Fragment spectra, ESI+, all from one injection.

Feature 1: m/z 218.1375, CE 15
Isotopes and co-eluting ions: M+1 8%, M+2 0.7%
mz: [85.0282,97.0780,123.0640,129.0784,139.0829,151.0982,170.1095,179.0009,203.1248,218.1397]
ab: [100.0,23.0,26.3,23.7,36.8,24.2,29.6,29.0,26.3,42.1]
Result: Tentative composition C10H20NO4+. Eluted at 453 s.

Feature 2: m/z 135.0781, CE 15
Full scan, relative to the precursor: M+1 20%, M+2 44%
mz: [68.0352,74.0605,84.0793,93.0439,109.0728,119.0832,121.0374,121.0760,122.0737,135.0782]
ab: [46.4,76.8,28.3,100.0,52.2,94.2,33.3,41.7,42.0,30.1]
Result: Small ions: 74.0605 C3H8NO+. Eluted at 455 s.

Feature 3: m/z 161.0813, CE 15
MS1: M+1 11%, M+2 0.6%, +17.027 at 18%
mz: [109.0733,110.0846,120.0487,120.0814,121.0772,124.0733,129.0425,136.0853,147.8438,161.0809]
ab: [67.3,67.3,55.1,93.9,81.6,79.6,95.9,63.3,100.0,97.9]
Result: Tentative composition C8H9N4+. A better scan would help confirm this. Some main peaks are unassigned, so the spectrum may be mixed. Eluted at 455 s.

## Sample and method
Mass spectrometer: Waters SYNAPT G2-S
